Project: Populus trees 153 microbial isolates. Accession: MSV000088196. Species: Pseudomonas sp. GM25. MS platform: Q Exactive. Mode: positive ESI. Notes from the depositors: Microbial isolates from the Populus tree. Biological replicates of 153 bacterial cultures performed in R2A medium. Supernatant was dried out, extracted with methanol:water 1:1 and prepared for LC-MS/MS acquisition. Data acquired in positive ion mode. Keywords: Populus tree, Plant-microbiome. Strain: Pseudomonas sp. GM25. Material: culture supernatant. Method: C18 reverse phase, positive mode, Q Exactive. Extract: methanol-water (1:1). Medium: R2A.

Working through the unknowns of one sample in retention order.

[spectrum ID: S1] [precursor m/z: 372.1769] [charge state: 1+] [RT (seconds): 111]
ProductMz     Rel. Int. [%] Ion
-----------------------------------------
102.0550      29            C4H8NO2+
129.0658      5             C5H9N2O2+
129.1021      5
130.0499      33            C5H8NO3+
141.0658      6             C6H9N2O2+
148.0604      100           C5H10NO4+
197.1284      73            C10H17N2O2+ loss of C6H9NO5
198.1318      5
225.1234      11            C11H17N2O3+ loss of C5H9NO4
Result: Likely formula C16H25N3O7 ([M+H]+, ion C16H26N3O7+). Class: Polypeptides.
Ranked candidates for C16H25N3O7 [M+H]+: CC(C)CC(NC(=O)C1CCC(=O)N1)C(=O)NC(CCC(=O)O)C(=O)O (in silico) 0.11 | CCC(C)C(NC(=O)C1CCC(=O)N1)C(=O)NC(CCC(=O)O)C(=O)O (in silico) 0.03 | not listed 0.86

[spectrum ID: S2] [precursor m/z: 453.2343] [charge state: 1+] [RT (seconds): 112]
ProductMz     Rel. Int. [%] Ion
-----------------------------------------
110.0713      7             C5H8N3+
116.0705      8             C5H10NO2+
129.1022      12
153.1387      86            C9H17N2+
154.1421      6
155.0814      7             C7H11N2O2+
181.1336      80            C10H17N2O+
182.1373      6
209.1285      100           C11H17N2O2+
210.1320      8
227.1390      11            C11H19N2O3+
244.1289      8             C10H18N3O4+
245.1133      6             C10H17N2O5+
257.1132      32            C11H17N2O5+ loss of C10H16N2O2
Result: Likely formula C21H32N4O7 ([M+H]+, ion C21H33N4O7+).

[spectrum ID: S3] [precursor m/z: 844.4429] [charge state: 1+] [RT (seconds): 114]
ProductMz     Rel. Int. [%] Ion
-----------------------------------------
227.1027      28            C10H15N2O4+
230.1137      10            C9H16N3O4+
258.1449      8             C11H20N3O4+
275.1715      10            C11H23N4O4+
310.1398      12            C14H20N3O5+
328.1503      23            C14H22N3O6+
376.2192      30
438.1986      10
456.2090      19
584.3045      15
602.3146      100
603.3179      21
826.4316      7             C36H60N9O13+ loss of H2O
844.4410      76            precursor
Result: Ion formula probably C36H62N9O14+.

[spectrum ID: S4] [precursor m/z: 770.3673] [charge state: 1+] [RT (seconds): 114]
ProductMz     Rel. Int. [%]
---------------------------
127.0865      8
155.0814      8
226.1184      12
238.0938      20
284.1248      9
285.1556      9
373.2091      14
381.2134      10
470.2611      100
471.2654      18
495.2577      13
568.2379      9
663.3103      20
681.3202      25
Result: By mass alone: 155.0814 C7H11N2O2+, 127.0865 C6H11N2O+.

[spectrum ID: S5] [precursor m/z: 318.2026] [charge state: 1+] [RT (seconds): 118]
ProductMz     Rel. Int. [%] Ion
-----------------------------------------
132.1019      4             C6H14NO2+ loss of C8H14N2O3
159.1129      100           C7H15N2O2+ loss of C7H13NO3
160.1161      4
173.1285      27            C8H17N2O2+ loss of C6H11NO3
187.1077      21            C8H15N2O3+ loss of C6H13NO2
201.1233      5             C9H17N2O3+ loss of C5H11NO2
Result: Likely formula C14H27N3O5 ([M+H]+, ion C14H28N3O5+). Class: Carboxylic acids and derivatives.
Ranked candidates for C14H27N3O5 [M+H]+: Ser-Val-Leu, CC(C)CC(NC(=O)C(NC(=O)C(N)CO)C(C)C)C(=O)O 0.25 | Ser-Val-Ile, CCC(C)C(NC(=O)C(NC(=O)C(N)CO)C(C)C)C(=O)O 0.12 | not listed 0.63

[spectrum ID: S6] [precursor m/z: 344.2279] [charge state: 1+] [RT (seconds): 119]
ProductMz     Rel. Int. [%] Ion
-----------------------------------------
133.0859      100           C6H13O3+ from *CCOCCOCCO
134.0892      4
177.1121      26            C8H17O4+ from *CCOCCOCCOCCO
239.1489      6             C10H23O6+ from *OCCOCCOCCOCCOCCO
283.1753      5             C12H27O7+ from *OCCOCCOCCOCCOCCOCCO
327.2014      35            C14H31O8+ loss of NH3
Result: Likely heptaethylene glycol, OCCOCCOCCOCCOCCOCCOCCO (C14H30O8, [M+NH4]+).
Ranked candidates for C14H30O8 [M+NH4]+: heptaethylene glycol, OCCOCCOCCOCCOCCOCCOCCO 0.80 | not listed 0.20

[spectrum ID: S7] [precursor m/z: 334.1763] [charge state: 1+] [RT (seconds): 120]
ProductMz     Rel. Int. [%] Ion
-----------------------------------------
120.0808      21            C8H10N+
141.1022      7             C7H13N2O+ loss of C10H11NO3
175.0864      6             C10H11N2O+ loss of C7H13NO3
217.1336      100           C13H17N2O+ loss of C4H7NO3
218.1373      8
237.1234      35            C12H17N2O3+ loss of C5H7NO
245.1285      30            C14H17N2O2+ loss of C3H7NO2
263.1391      10            C14H19N2O3+ loss of C3H5NO
316.1656      12            C17H22N3O3+ loss of H2O
334.1759      10            precursor
Result: [M+H]+ of C17H23N3O4; a weak lead is Pro-Phe-Ala, CC(NC(=O)C(Cc1ccccc1)NC(=O)C1CCCN1)C(=O)O or something close to it.
Ranked candidates for C17H23N3O4 [M+H]+: Pro-Phe-Ala, CC(NC(=O)C(Cc1ccccc1)NC(=O)C1CCCN1)C(=O)O 0.38 | not listed 0.62

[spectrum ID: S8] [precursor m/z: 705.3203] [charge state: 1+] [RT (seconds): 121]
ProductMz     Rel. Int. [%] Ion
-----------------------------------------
127.0866      9             C6H11N2O+
155.0814      8             C7H11N2O2+
171.0765      28            C7H11N2O3+
226.1188      12            C10H16N3O3+
295.1399      17
324.1663      8
336.1554      100           C16H22N3O5+
337.1591      10
342.1773      9
352.1617      38
370.1723      32
423.1872      11
462.1985      7
687.3127      8             C31H43N8O10+ loss of H2O
Result: Likely formula C31H44N8O11 ([M+H]+, ion C31H45N8O11+).

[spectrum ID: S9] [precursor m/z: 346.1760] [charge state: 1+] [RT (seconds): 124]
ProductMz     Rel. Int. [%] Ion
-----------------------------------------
120.0808      43            C8H10N+
132.0808      54            C9H10N+
132.1019      37            C6H14NO2+
169.0972      27            C8H13N2O2+ loss of C10H11NO2
187.1077      75            C8H15N2O3+ loss of C10H9NO
187.1441      29            C9H19N2O2+ loss of C9H5NO2
201.1237      54            C9H17N2O3+ loss of C9H7NO
201.1385      100           C13H17N2+ loss of C5H7NO4
215.1028      49            C9H15N2O4+ loss of C9H9N
229.1336      47            C14H17N2O+ loss of C4H7NO3
247.1289      48
249.1234      75            C13H17N2O3+ loss of C5H7NO
257.1284      48            C15H17N2O2+ loss of C3H7NO2
346.1760      40            precursor
Result: Ion formula probably C18H24N3O4+. Another ion of the same compound would help confirm this.

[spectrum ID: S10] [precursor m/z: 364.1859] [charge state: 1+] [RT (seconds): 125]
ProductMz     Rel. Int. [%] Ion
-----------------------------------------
112.0757      9             C6H10NO+
120.0808      28            C8H10N+
129.1022      9
152.0567      14
166.0864      19            C9H12NO2+ loss of C9H14N2O3
171.1128      49            C8H15N2O2+ loss of C10H11NO3
172.0969      12            C8H14NO3+ loss of C10H12N2O2
199.1077      36            C9H15N2O3+ loss of C9H11NO2
217.1186      10            C9H17N2O4+ loss of C9H9NO
231.1129      12            C13H15N2O2+ loss of C5H11NO3
263.1390      100           C14H19N2O3+ loss of C4H7NO2
303.1701      11            C17H23N2O3+ loss of CH3NO2
305.1495      13            C16H21N2O4+ loss of C2H5NO
364.1860      21            precursor
Result: Likely Thr-Pro-Phe, CC(O)C(N)C(=O)N1CCCC1C(=O)NC(Cc1ccccc1)C(=O)O or a close isomer (C18H25N3O5, [M+H]+).
Ranked candidates for C18H25N3O5 [M+H]+: Thr-Pro-Phe, CC(O)C(N)C(=O)N1CCCC1C(=O)NC(Cc1ccccc1)C(=O)O 0.72 | not listed 0.28

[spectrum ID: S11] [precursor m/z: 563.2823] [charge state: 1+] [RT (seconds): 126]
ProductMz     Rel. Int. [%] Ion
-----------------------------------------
120.0807      21            C8H10N+
171.0764      25            C7H11N2O3+
233.1286      30            C13H17N2O2+
242.1135      100           C10H16N3O4+
261.1234      30            C14H17N2O3+
313.1870      49
318.1448      39            C16H20N3O4+
341.1820      79            C15H25N4O5+
361.1870      69
389.1819      61            C19H25N4O5+ loss of C7H14N2O3
416.2140      55            C17H30N5O7+ loss of C9H9NO
460.2553      56            C23H34N5O5+ loss of C3H5NO3
488.2506      30            C24H34N5O6+ loss of C2H5NO2
563.2827      41            precursor
Result: Likely formula C26H38N6O8 ([M+H]+, ion C26H39N6O8+).
Ranked candidates for C26H38N6O8 [M+H]+: CC(NC(=O)CNC(=O)C1CC(O)CN1C(=O)C(N)Cc1ccccc1)C(=O)NC(C(=O)NCC(=O)O)C(C)C (in silico) 0.18 | not listed 0.82

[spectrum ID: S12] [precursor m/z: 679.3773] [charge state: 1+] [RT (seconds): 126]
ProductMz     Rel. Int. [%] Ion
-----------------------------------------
101.0710      8             C4H9N2O+
147.0764      8             C5H11N2O3+
213.1233      5             C10H17N2O3+
226.1187      7             C10H16N3O3+
244.1293      38            C10H18N3O4+
321.1925      5             C16H25N4O3+
341.1821      100
342.1856      9
451.2305      6             C20H31N6O6+
679.3828      13            precursor
Result: Ion formula probably C31H51N8O9+.

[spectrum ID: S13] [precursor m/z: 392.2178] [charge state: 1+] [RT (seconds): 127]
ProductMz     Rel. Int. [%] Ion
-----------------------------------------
120.0807      6             C8H10N+
166.0862      8             C9H12NO2+
181.0971      5             C9H13N2O2+
183.1491      13            C10H19N2O+
209.0920      6             C10H13N2O3+ loss of C10H17NO2
211.1440      10            C11H19N2O2+ loss of C9H11NO3
245.1132      18            C10H17N2O5+ loss of C10H13N
279.1339      100           C14H19N2O4+ loss of C6H11NO
280.1373      10
392.2177      6             precursor
Result: [M+H]+ of C20H29N3O5; a weak lead is Ile-Pro-Tyr, CCC(C)C(N)C(=O)N1CCCC1C(=O)NC(Cc1ccc(O)cc1)C(=O)O or something close to it.
Ranked candidates for C20H29N3O5 [M+H]+: Ile-Pro-Tyr, CCC(C)C(N)C(=O)N1CCCC1C(=O)NC(Cc1ccc(O)cc1)C(=O)O 0.16 | Leu-Pro-Tyr, CC(C)CC(N)C(=O)N1CCCC1C(=O)NC(Cc1ccc(O)cc1)C(=O)O 0.11 | not listed 0.73

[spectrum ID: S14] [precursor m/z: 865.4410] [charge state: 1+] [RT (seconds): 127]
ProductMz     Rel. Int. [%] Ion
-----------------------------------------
127.0866      8             C6H11N2O+
155.0815      9             C7H11N2O2+
268.1292      8             C12H18N3O4+
286.1761      10            C13H24N3O4+
392.1931      14
456.2453      20
535.2874      9
553.2977      100
554.3010      16
562.2614      11
580.2726      13
610.3195      36
790.4084      13            C36H56N9O11+ loss of C2H5NO2
865.4411      84            precursor
Result: Ion formula probably C38H61N10O13+.

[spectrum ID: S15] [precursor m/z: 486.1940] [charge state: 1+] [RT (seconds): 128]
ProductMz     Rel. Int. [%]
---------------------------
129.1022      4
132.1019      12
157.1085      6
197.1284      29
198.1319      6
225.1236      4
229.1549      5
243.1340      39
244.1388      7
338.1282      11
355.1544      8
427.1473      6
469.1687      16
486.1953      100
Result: Mass differences fit NH3 to 469.1687. By mass alone: 157.1085 C6H13N4O+, 132.1019 C6H14NO2+.
